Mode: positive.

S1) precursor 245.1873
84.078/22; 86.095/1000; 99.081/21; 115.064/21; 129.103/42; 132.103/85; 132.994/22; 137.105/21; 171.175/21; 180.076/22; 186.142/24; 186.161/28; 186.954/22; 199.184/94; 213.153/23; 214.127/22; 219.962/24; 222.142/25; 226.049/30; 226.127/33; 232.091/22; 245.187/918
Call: Ion C12H25N2O3+, likely [M+H]+ of C12H24N2O3; structure open. A better scan would help confirm this. It comes off at 2.2 min.
Annotated peaks: 245.187 C12H25N2O3+ precursor | 132.103 C6H14NO2+ | 129.103 C6H13N2O+ | 86.095 C5H12N+
Structure candidates for C12H24N2O3 [M+H]+, most likely first: Leucylleucine, CC(C)CC(N)C(=O)NC(CC(C)C)C(=O)O, p=0.15 | H-Leu-Ile-OH, CCC(C)C(NC(=O)C(N)CC(C)C)C(=O)O, p=0.05 | other, p=0.80

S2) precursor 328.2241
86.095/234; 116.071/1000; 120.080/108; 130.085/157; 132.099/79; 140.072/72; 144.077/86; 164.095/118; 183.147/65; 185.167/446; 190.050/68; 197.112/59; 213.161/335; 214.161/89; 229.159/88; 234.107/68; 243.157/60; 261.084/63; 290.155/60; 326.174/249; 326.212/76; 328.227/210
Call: Ion C16H30N3O4+, likely [M+H]+ of C16H29N3O4; structure open. It comes off at 2.2 min.
Annotated peaks: 328.227 C16H30N3O4+ precursor | 214.161 C15H20N+ | 213.161 C11H21N2O2+ | 185.167 C10H21N2O+ | 144.077 C5H10N3O2+ | 140.072 C7H10NO2+ | 130.085 C6H12NO2+ | 120.080 C8H10N+ | 116.071 C5H10NO2+
Structure candidates for C16H29N3O4 [M+H]+, most likely first: Ile-Val-Pro, CCC(C)C(N)C(=O)NC(C(=O)N1CCCC1C(=O)O)C(C)C, p=0.19 | Leu-Val-Pro, CC(C)CC(N)C(=O)NC(C(=O)N1CCCC1C(=O)O)C(C)C, p=0.16 | Val-Ile-Pro, CCC(C)C(NC(=O)C(N)C(C)C)C(=O)N1CCCC1C(=O)O, p=0.10 | Val-Leu-Pro, CC(C)CC(NC(=O)C(N)C(C)C)C(=O)N1CCCC1C(=O)O, p=0.10 | other, p=0.45

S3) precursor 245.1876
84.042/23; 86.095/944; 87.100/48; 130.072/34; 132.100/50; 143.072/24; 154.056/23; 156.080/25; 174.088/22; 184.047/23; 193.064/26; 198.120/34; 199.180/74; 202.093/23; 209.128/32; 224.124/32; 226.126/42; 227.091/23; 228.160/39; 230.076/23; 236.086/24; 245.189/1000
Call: [M+H]+ of C12H24N2O3; a weak lead is Leucylleucine, CC(C)CC(N)C(=O)NC(CC(C)C)C(=O)O or something close to it. Likely class: Carboxylic acids and derivatives. A better scan would help confirm this. It comes off at 2.2 min.
Annotated peaks: 245.189 C12H25N2O3+ precursor | 228.160 C12H22NO3+ (loss of NH3) | 199.180 C11H23N2O+ (loss of CH2O2) | 86.095 C5H12N+
Structure candidates for C12H24N2O3 [M+H]+, most likely first: Leucylleucine, CC(C)CC(N)C(=O)NC(CC(C)C)C(=O)O, p=0.23 | H-Leu-Ile-OH, CCC(C)C(NC(=O)C(N)CC(C)C)C(=O)O, p=0.10 | H-Ile-Leu-OH, CCC(C)C(N)C(=O)NC(CC(C)C)C(=O)O, p=0.03 | other, p=0.64

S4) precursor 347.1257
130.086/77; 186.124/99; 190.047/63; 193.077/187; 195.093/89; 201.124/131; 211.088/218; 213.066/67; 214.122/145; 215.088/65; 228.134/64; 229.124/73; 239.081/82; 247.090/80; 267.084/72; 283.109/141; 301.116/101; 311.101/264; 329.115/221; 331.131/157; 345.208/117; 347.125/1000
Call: Tentative composition C17H19N2O6+. It comes off at 2.2 min.
Annotated peaks: 347.125 C17H19N2O6+ precursor | 329.115 C17H17N2O5+ (loss of H2O) | 311.101 C17H15N2O4+ (loss of 2 H2O) | 301.116 C16H17N2O4+ (loss of CH2O2) | 283.109 C16H15N2O3+ (loss of CH2O2 + H2O) | 267.084 C13H15O6+ (loss of C4H4N2) | 247.090 C9H15N2O6+ | 239.081 C14H11N2O2+ | 229.124 C15H17O2+ | 214.122 C14H16NO+ | 213.066 C12H9N2O2+ | 211.088 C13H11N2O+ | 195.093 C13H11N2+ | 193.077 C13H9N2+ | 130.086 C6H12NO2+
Structure candidates for C17H18N2O6 [M+H]+, most likely first: Nifedipine, COC(=O)C1=C(C)NC(C)=C(C(=O)OC)C1c1ccccc1[N+](=O)[O-], p=0.49 | other, p=0.51

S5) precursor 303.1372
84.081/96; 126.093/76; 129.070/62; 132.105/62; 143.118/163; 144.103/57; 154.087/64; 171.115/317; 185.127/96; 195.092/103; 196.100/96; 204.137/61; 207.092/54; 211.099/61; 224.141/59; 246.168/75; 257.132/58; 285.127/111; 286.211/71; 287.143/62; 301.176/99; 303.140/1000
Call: Losses from the precursor: H2O to 285.127, CH2O2 to 257.132. By mass alone: 84.081 C5H10N+. Candidate ion formulas, none certain: C13H23N2O4S+ 0.45. It comes off at 2.2 min.

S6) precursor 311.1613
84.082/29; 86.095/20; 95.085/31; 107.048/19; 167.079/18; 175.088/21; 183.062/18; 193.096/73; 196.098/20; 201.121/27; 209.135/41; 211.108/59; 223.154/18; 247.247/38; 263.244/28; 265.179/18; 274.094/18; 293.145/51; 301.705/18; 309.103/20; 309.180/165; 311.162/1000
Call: By mass alone: 84.082 C5H10N+. It comes off at 2.2 min.

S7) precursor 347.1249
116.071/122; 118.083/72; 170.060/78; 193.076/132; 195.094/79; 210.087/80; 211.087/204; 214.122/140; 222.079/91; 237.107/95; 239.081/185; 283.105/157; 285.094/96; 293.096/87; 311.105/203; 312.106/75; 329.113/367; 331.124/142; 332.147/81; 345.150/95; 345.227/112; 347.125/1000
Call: Ion C17H19N2O6+, likely [M+H]+ of C17H18N2O6; structure open. It comes off at 2.2 min.
Annotated peaks: 347.125 C17H19N2O6+ precursor | 329.113 C17H17N2O5+ (loss of H2O) | 311.105 C17H15N2O4+ (loss of 2 H2O) | 293.096 C17H13N2O3+ (loss of 3 H2O) | 239.081 C14H11N2O2+ | 214.122 C14H16NO+ | 211.087 C13H11N2O+ | 193.076 C13H9N2+ | 170.060 C11H8NO+ | 116.071 C5H10NO2+
Structure candidates for C17H18N2O6 [M+H]+, most likely first: Nifedipine, COC(=O)C1=C(C)NC(C)=C(C(=O)OC)C1c1ccccc1[N+](=O)[O-], p=0.30 | O=C(O)CCC(=O)c1c(CO)c2cc(C3CCOC3)cnc2[nH]c1=O, p=0.07 | CCC(C)c1ccc(O)c(-c2c(C(=O)O)c(N)[nH]c(=O)c2C(=O)O)c1, p=0.03 | other, p=0.60

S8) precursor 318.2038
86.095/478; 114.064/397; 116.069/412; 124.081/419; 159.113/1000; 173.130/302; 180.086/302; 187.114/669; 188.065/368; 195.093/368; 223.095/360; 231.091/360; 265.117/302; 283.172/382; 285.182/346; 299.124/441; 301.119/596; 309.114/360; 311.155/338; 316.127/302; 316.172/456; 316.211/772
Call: Tentative composition C14H28N3O5+. A better scan would help confirm this. It comes off at 2.3 min.

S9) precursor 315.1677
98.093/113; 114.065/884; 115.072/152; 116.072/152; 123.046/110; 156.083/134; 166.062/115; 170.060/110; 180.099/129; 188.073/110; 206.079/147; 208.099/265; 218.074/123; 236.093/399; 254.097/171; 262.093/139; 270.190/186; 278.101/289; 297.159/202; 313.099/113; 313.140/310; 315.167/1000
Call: Losses from the precursor: H2O to 297.159. By mass alone: 116.072 C5H10NO2+, 114.065 C4H8N3O+. It comes off at 2.3 min.

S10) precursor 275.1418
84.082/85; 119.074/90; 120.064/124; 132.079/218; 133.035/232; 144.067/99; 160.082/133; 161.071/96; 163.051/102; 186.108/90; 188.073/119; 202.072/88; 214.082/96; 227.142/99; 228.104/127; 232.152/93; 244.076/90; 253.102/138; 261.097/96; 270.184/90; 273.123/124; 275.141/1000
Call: Tentative composition C15H19N2O3+. A better scan would help confirm this. It comes off at 2.3 min.

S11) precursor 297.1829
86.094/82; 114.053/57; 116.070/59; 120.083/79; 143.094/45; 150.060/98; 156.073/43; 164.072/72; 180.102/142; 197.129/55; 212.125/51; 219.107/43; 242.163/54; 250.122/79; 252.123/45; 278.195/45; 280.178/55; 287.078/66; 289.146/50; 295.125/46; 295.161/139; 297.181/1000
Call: Tentative composition C15H25N2O4+. A better scan would help confirm this. It comes off at 2.3 min.

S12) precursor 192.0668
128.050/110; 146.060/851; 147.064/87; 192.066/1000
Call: Ion C10H10NO3+, likely [M+H]+ of C10H9NO3; structure open. A better scan would help confirm this. It comes off at 2.3 min.
Annotated peaks: 192.066 C10H10NO3+ precursor | 146.060 C9H8NO+ (loss of CH2O2) | 128.050 C9H6N+ (loss of CH2O2 + H2O)
Structure candidates for C10H9NO3 [M+H]+, most likely first: (2-oxo-2,3-dihydro-1H-indol-3-yl)acetic acid, O=C(O)CC1C(O)=Nc2ccccc21, p=0.18 | 3-oxo-2,4-dihydro-1H-quinoline-2-carboxylic acid, O=C(O)C1Nc2ccccc2CC1=O, p=0.05 | 2-oxo-1,2,3,4-tetrahydroquinoline-4-carboxylic acid, O=C(O)C1CC(O)=Nc2ccccc21, p=0.03 | 5-hydroxyindole-3-acetic acid, O=C(O)Cc1c[nH]c2ccc(O)cc12, p=0.03 | other, p=0.71

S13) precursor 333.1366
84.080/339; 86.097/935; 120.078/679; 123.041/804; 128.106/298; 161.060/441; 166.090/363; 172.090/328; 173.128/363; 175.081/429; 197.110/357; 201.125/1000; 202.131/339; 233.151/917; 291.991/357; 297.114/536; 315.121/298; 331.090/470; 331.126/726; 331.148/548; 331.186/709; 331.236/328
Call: Losses from the precursor: 2 H2O to 297.114. By mass alone: 86.097 C5H12N+, 84.080 C5H10N+. It comes off at 2.3 min.

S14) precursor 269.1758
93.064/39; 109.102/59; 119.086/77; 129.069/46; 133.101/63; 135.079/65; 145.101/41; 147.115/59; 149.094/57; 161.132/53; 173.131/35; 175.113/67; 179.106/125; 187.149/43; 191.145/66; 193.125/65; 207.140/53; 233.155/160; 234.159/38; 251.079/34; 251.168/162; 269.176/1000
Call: Composition C15H25O4+; not identified further. It comes off at 2.4 min.
Annotated peaks: 269.176 C15H25O4+ precursor | 233.155 C15H21O2+ (loss of 2 H2O) | 207.140 C13H19O2+ (loss of C2H6O2) | 193.125 C12H17O2+ (loss of C3H8O2) | 191.145 C13H19O+ (loss of C2H6O3) | 187.149 C14H19+ (loss of CH6O4) | 179.106 C11H15O2+ (loss of C4H10O2) | 175.113 C12H15O+ (loss of C3H10O3) | 173.131 C13H17+ (loss of C2H8O4) | 161.132 C12H17+ | 147.115 C11H15+ | 145.101 C11H13+ | 133.101 C10H13+ | 129.069 C10H9+ | 119.086 C9H11+ | 109.102 C8H13+
Structure candidates for C15H24O4 [M+H]+, most likely first: Deoxydihydro-artemisinin, CC1CCC2C(C)C(O)OC3OC4(C)CCC1C32O4, p=0.07 | CC1CCC2C(C)COC3OC4(C)CCC1C32OO4, p=0.06 | CC1CCC2C(C)(C)OC3OC4(C)CCC1C32OO4, p=0.04 | other, p=0.83

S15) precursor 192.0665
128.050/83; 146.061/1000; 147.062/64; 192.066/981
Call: Tentative composition C10H10NO3+. A better scan would help confirm this. It comes off at 2.4 min.
Annotated peaks: 192.066 C10H10NO3+ precursor | 146.061 C9H8NO+ (loss of CH2O2) | 128.050 C9H6N+ (loss of CH2O2 + H2O)

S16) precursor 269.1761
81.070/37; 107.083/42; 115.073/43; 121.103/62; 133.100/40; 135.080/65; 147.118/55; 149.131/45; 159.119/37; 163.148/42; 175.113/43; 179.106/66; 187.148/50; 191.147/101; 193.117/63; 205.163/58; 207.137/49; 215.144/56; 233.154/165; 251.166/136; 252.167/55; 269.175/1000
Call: Ion C15H25O4+, likely [M+H]+ of C15H24O4; structure open. It comes off at 2.4 min.
Annotated peaks: 269.175 C15H25O4+ precursor | 251.166 C15H23O3+ (loss of H2O) | 233.154 C15H21O2+ (loss of 2 H2O) | 215.144 C15H19O+ (loss of 3 H2O) | 207.137 C13H19O2+ (loss of C2H6O2) | 187.148 C14H19+ (loss of CH6O4) | 179.106 C11H15O2+ (loss of C4H10O2) | 175.113 C12H15O+ (loss of C3H10O3) | 163.148 C12H19+ | 149.131 C11H17+ | 147.118 C11H15+ | 135.080 C9H11O+ | 133.100 C10H13+ | 121.103 C9H13+ | 81.070 C6H9+
Structure candidates for C15H24O4 [M+H]+, most likely first: Deoxydihydro-artemisinin, CC1CCC2C(C)C(O)OC3OC4(C)CCC1C32O4, p=0.10 | CC1CCC2C(C)COC3OC4(C)CCC1C32OO4, p=0.03 | other, p=0.87

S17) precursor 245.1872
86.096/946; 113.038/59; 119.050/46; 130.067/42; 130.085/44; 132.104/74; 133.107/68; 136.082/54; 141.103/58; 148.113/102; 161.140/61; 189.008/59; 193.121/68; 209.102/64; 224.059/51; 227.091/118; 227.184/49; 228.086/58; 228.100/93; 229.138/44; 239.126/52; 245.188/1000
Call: Tentative composition C12H25N2O3+. It comes off at 2.4 min.
Annotated peaks: 245.188 C12H25N2O3+ precursor | 148.113 C10H14N+ (loss of C2H11NO3) | 141.103 C7H13N2O+ | 132.104 C6H14NO2+ | 130.085 C6H12NO2+ | 130.067 C9H8N+ | 119.050 C8H7O+ | 113.038 C9H5+ | 86.096 C5H12N+
Structure candidates for C12H24N2O3 [M+H]+, most likely first: Leucylleucine, CC(C)CC(N)C(=O)NC(CC(C)C)C(=O)O, p=0.09 | H-Leu-Ile-OH, CCC(C)C(NC(=O)C(N)CC(C)C)C(=O)O, p=0.03 | other, p=0.88

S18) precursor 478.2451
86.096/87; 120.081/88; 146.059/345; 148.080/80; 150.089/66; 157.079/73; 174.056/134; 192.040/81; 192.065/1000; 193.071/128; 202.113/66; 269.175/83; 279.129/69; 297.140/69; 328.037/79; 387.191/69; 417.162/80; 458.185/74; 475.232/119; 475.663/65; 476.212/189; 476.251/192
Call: Tentatively Tetrahydroharman-3-carboxylic acid, CC1NC(C(=O)O)Cc2c1[nH]c1ccccc21 (C13H14N2O2, [2M+NH4]+). Another ion of the same compound would help confirm this. It comes off at 2.4 min.
Annotated peaks: 297.140 C21H17N2+ | 192.065 C10H10NO3+ | 192.040 C8H6N3O3+ | 174.056 C10H8NO2+ | 146.059 C9H8NO+ | 120.081 C8H10N+ | 86.096 C5H12N+

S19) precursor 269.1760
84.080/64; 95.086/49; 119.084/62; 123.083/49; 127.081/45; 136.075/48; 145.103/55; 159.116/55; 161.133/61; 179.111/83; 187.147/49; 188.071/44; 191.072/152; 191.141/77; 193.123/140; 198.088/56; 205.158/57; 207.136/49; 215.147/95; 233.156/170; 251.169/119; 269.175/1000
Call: Losses from the precursor: 2 H2O to 233.156, CH2O2 + H2O to 205.158. By mass alone: 161.133 C12H17+, 84.080 C5H10N+. It comes off at 2.4 min.

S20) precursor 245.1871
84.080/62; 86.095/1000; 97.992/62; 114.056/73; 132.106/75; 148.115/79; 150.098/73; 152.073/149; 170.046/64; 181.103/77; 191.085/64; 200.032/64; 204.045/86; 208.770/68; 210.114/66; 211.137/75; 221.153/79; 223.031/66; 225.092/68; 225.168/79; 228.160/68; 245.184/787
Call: Tentative composition C12H25N2O3+. It comes off at 2.4 min.
Annotated peaks: 245.184 C12H25N2O3+ precursor | 228.160 C12H22NO3+ (loss of NH3) | 114.056 C5H8NO2+ | 86.095 C5H12N+ | 84.080 C5H10N+
Structure candidates for C12H24N2O3 [M+H]+, most likely first: Leucylleucine, CC(C)CC(N)C(=O)NC(CC(C)C)C(=O)O, p=0.10 | H-Leu-Ile-OH, CCC(C)C(NC(=O)C(N)CC(C)C)C(=O)O, p=0.05 | other, p=0.85

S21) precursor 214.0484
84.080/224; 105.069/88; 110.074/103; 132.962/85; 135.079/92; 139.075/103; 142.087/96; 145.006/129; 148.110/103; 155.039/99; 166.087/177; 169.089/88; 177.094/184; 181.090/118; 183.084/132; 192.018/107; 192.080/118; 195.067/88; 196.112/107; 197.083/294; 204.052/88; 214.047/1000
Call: Tentative composition C10H9NNaO3+. Another ion of the same compound would help confirm this. Much of the strong signal is not assigned to this ion. It comes off at 2.4 min.

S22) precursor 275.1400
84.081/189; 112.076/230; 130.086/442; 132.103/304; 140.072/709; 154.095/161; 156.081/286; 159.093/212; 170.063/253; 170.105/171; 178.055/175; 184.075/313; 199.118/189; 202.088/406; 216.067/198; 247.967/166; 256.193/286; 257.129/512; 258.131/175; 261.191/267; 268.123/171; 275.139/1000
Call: Losses from the precursor: H2O to 257.129, C3H9N to 216.067. Candidate ion formulas, none certain: C15H19N2O3+ 0.87. If right, neutral C15H18N2O3, [M+H]+. Assuming C15H19N2O3+: peaks explained: 257.129 C15H17N2O2+, 216.067 C12H10NO3+, 202.088 C12H12NO2+, 184.075 C12H10NO+, 159.093 C10H11N2+, 156.081 C11H10N+, 140.072 C7H10NO2+, 132.103 C6H14NO2+, 130.086 C6H12NO2+, 112.076 C6H10NO+, 84.081 C5H10N+. It comes off at 2.4 min.

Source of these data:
Organism or sample type: Mus musculus
Instrument: maXis
Preparation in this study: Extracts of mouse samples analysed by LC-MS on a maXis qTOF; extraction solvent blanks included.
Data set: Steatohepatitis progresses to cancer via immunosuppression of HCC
Keywords: HCC, NAFLD, NASH
Accession: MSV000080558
